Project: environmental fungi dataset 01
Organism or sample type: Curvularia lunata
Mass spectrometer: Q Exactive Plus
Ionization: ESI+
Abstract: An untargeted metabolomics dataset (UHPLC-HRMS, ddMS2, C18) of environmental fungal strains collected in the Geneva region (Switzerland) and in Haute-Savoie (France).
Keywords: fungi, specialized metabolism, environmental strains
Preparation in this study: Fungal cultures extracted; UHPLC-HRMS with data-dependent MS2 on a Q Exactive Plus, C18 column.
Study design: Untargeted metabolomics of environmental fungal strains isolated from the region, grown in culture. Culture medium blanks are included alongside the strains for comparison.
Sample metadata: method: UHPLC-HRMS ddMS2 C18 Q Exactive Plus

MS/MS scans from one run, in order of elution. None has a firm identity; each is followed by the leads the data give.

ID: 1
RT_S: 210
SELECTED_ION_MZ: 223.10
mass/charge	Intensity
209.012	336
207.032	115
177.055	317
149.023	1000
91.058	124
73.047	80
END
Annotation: Not annotated.

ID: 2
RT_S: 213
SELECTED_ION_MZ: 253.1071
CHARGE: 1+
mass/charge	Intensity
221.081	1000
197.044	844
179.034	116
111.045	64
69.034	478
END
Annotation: Fragments with one fitting formula: 111.045 C6H7O2+.

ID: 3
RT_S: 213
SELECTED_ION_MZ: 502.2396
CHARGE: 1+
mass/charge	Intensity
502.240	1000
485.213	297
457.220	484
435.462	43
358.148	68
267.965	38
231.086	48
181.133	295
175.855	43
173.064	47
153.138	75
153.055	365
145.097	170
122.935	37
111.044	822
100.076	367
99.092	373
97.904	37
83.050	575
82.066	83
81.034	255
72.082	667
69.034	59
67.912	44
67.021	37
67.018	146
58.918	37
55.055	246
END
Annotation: Fragments with one fitting formula: 153.055 C8H9O3+, 145.097 C6H13N2O2+, 111.044 C6H7O2+, 99.092 C5H11N2+, 82.066 C5H8N+, 81.034 C5H5O+, 69.034 C4H5O+, 67.018 C4H3O+.

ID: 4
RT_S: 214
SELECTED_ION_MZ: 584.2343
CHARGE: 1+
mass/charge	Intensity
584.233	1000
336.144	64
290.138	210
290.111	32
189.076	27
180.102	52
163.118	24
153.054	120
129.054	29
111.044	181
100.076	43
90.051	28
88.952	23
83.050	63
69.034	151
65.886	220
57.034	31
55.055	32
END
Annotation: Fragments with one fitting formula: 129.054 C6H9O3+, 111.044 C6H7O2+, 100.076 C5H10NO+, 83.050 C5H7O+.

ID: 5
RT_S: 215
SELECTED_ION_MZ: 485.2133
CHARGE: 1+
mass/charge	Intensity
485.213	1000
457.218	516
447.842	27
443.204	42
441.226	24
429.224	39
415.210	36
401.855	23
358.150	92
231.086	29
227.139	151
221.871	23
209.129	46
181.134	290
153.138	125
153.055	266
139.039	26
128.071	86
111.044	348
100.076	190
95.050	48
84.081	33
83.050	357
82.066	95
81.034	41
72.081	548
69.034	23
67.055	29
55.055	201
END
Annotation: Fragments with one fitting formula: 153.055 C8H9O3+, 128.071 C6H10NO2+, 111.044 C6H7O2+, 100.076 C5H10NO+, 95.050 C6H7O+, 82.066 C5H8N+, 81.034 C5H5O+.

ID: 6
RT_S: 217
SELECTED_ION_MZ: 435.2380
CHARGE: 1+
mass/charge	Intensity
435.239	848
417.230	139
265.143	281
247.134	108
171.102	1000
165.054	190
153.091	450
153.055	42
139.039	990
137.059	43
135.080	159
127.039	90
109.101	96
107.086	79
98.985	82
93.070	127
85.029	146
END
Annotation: Fragments with one fitting formula: 171.102 C9H15O3+, 139.039 C7H7O3+, 135.080 C9H11O+, 127.039 C6H7O3+, 109.101 C8H13+, 107.086 C8H11+, 93.070 C7H9+.

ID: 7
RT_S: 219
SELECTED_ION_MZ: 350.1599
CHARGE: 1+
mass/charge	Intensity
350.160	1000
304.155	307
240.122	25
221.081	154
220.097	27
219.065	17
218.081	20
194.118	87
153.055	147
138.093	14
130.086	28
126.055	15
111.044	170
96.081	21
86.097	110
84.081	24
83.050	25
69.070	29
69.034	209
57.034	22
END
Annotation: Fragments with one fitting formula: 153.055 C8H9O3+, 130.086 C6H12NO2+, 111.044 C6H7O2+, 96.081 C6H10N+, 84.081 C5H10N+, 83.050 C5H7O+, 69.070 C5H9+.

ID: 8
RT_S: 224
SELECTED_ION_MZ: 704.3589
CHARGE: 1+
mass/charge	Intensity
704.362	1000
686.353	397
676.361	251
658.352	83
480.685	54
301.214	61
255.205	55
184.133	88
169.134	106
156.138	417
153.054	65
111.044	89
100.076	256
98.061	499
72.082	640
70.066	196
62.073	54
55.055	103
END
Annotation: Fragments with one fitting formula: 169.134 C9H17N2O+, 156.138 C9H18NO+, 111.044 C6H7O2+, 100.076 C5H10NO+, 98.061 C5H8NO+.

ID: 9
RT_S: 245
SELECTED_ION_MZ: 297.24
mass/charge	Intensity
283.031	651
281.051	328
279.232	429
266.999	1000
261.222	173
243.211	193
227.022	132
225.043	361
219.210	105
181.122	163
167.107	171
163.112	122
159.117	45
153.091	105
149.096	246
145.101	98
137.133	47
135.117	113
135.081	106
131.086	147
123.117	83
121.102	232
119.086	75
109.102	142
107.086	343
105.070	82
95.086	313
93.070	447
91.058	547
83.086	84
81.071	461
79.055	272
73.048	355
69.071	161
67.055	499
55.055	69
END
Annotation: Fragments with one fitting formula: 95.086 C7H11+, 93.070 C7H9+, 83.086 C6H11+.

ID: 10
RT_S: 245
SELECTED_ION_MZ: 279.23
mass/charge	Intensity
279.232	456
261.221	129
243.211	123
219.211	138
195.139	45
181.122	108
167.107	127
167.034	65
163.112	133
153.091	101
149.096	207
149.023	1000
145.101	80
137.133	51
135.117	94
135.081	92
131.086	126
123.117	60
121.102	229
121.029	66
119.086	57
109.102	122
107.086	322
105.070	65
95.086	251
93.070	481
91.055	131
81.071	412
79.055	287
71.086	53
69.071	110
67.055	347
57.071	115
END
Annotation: Fragments with one fitting formula: 163.112 C11H15O+, 137.133 C10H17+, 135.117 C10H15+.

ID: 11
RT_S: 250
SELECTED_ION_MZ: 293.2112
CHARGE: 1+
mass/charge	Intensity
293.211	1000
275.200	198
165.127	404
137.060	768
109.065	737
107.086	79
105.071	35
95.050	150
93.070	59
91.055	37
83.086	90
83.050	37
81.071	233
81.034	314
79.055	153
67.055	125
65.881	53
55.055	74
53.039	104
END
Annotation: Fragments with one fitting formula: 165.127 C11H17O+, 137.060 C8H9O2+, 109.065 C7H9O+, 107.086 C8H11+, 93.070 C7H9+, 79.055 C6H7+. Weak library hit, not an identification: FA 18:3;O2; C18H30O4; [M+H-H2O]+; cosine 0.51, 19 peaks.

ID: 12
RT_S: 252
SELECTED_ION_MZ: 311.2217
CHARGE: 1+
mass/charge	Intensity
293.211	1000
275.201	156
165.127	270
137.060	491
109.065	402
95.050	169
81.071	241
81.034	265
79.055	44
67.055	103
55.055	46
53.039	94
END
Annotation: Fragments with one fitting formula: 165.127 C11H17O+, 137.060 C8H9O2+, 109.065 C7H9O+, 95.050 C6H7O+.

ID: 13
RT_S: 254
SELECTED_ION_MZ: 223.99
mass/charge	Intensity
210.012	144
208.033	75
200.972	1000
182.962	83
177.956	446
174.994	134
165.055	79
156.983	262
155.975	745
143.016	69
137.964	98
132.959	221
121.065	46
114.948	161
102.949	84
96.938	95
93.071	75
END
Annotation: Reads as inorganic or metal-containing ion.

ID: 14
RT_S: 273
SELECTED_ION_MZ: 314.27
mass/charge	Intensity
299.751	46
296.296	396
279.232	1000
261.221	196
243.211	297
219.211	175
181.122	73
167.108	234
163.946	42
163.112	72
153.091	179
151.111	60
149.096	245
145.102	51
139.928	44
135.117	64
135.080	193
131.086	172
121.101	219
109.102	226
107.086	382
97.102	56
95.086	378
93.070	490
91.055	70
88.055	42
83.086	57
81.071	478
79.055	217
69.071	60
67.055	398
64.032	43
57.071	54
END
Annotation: Fragments with one fitting formula: 109.102 C8H13+, 107.086 C8H11+, 97.102 C7H13+, 95.086 C7H11+, 93.070 C7H9+, 83.086 C6H11+.

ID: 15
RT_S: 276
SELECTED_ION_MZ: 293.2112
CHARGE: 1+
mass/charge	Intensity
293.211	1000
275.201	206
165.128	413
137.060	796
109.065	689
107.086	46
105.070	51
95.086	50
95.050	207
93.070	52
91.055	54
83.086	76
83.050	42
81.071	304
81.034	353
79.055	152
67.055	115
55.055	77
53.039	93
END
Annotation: Fragments with one fitting formula: 165.128 C11H17O+, 109.065 C7H9O+, 107.086 C8H11+, 105.070 C8H9+, 95.086 C7H11+, 95.050 C6H7O+, 93.070 C7H9+, 91.055 C7H7+.

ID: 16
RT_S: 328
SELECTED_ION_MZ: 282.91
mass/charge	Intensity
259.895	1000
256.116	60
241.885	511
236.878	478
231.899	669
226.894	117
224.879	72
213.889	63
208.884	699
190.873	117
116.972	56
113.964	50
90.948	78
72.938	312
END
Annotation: Reads as inorganic or metal-containing ion.
